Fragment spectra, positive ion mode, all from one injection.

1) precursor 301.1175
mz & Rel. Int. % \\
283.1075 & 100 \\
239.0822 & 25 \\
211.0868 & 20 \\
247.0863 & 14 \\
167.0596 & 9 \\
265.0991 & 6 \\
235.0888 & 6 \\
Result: Tentatively 3,4,5-trihydroxy-1-(9H-pyrido[3,4-b]indol-1-yl)pentan-1-one, O=C(CC(O)C(O)CO)c1nccc2c1[nH]c1ccccc12 (C16H16N2O4, [M+H]+). Class: Harmala alkaloids. Confidence 0.62. Eluted at 2.8 min.
Ranked candidates for C16H16N2O4 [M+H]+: 3,4,5-trihydroxy-1-(9H-pyrido[3,4-b]indol-1-yl)pentan-1-one, O=C(CC(O)C(O)CO)c1nccc2c1[nH]c1ccccc12 (62%) | 3,4,5-trihydroxy-2-(9H-pyrido[3,4-b]indol-1-yl)pentanal, O=CC(c1nccc2c1[nH]c1ccccc12)C(O)C(O)CO (3%) | none of these (35%)

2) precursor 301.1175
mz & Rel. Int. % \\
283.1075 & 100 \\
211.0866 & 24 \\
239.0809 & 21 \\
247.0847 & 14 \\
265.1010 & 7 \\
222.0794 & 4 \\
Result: Tentatively 3,4,5-trihydroxy-1-(9H-pyrido[3,4-b]indol-1-yl)pentan-1-one, O=C(CC(O)C(O)CO)c1nccc2c1[nH]c1ccccc12 (C16H16N2O4, [M+H]+). Class: Harmala alkaloids. Confidence 0.64. Eluted at 2.8 min.
Ranked candidates for C16H16N2O4 [M+H]+: 3,4,5-trihydroxy-1-(9H-pyrido[3,4-b]indol-1-yl)pentan-1-one, O=C(CC(O)C(O)CO)c1nccc2c1[nH]c1ccccc12 (64%) | 3,4,5-trihydroxy-2-(9H-pyrido[3,4-b]indol-1-yl)pentanal, O=CC(c1nccc2c1[nH]c1ccccc12)C(O)C(O)CO (3%) | none of these (33%)

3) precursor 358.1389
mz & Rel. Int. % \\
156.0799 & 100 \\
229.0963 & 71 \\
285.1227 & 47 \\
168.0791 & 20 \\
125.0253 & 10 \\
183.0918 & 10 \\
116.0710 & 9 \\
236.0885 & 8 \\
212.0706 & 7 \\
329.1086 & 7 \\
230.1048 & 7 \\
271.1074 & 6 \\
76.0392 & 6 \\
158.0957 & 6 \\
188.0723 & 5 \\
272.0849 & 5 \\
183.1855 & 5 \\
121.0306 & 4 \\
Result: Peaks explained: 285.1227 C16H17N2O3+, 229.0963 C13H13N2O2+, 183.0918 C12H11N2+, 156.0799 C11H10N+. Ion formula probably C18H20N3O5+. Confidence 0.68. Eluted at 2.9 min.

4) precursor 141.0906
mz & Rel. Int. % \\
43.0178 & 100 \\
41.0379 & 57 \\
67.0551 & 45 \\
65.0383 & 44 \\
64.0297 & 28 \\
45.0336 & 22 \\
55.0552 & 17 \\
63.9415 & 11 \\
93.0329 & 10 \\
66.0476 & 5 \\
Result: Ion formula probably C8H13O2+. Confidence 0.82. Eluted at 2.9 min.

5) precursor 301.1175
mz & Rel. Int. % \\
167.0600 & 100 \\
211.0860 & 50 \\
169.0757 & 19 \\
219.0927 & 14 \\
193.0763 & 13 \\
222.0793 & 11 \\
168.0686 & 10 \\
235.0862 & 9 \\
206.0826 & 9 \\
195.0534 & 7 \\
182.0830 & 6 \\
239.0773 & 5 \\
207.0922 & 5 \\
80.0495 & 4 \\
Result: Tentatively 3,4,5-trihydroxy-1-(9H-pyrido[3,4-b]indol-1-yl)pentan-1-one, O=C(CC(O)C(O)CO)c1nccc2c1[nH]c1ccccc12 (C16H16N2O4, [M+H]+). Class: Harmala alkaloids. Confidence 0.51. Eluted at 2.9 min.
Ranked candidates for C16H16N2O4 [M+H]+: 3,4,5-trihydroxy-1-(9H-pyrido[3,4-b]indol-1-yl)pentan-1-one, O=C(CC(O)C(O)CO)c1nccc2c1[nH]c1ccccc12 (51%) | none of these (49%)

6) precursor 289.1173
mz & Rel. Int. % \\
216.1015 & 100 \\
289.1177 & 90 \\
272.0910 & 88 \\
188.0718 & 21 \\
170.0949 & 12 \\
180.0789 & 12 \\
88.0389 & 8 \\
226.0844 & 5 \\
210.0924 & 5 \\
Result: Assigned ions: 272.0910 C15H14NO4+, 226.0844 C14H12NO2+, 216.1015 C13H14NO2+, 170.0949 C12H12N+, 88.0389 C3H6NO2+. Tentatively O=C(O)CCC1NC(C(=O)O)Cc2c1[nH]c1ccccc21 (C15H16N2O4, [M+H]+). Confidence 0.58. Eluted at 2.8 min.
Ranked candidates for C15H16N2O4 [M+H]+: O=C(O)CCC1NC(C(=O)O)Cc2c1[nH]c1ccccc21 (58%) | O=C(O)CCC1(C(=O)O)NCCc2c1[nH]c1ccccc21 (4%) | none of these (38%)

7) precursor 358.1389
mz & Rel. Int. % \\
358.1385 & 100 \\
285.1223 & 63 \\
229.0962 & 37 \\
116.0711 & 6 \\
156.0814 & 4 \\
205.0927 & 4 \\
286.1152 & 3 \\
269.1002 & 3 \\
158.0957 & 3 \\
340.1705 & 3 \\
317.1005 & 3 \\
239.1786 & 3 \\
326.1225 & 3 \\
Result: Likely formula C18H19N3O5 ([M+H]+, ion C18H20N3O5+). A better scan would help confirm this. Confidence 0.74. Eluted at 2.9 min.

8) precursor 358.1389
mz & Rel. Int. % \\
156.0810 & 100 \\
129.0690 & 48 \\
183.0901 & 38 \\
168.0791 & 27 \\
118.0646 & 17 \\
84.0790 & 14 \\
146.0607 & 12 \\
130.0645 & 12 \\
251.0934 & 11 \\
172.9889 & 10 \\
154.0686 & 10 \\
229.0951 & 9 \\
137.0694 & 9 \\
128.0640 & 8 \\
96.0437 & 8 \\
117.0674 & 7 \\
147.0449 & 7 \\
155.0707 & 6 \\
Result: Likely formula C18H19N3O5 ([M+H]+, ion C18H20N3O5+). Confidence 0.80. Eluted at 2.9 min.

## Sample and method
Organism: Penicillium atrosanguineum
Instrument: 6545 Q-TOF LC/MS
Preparation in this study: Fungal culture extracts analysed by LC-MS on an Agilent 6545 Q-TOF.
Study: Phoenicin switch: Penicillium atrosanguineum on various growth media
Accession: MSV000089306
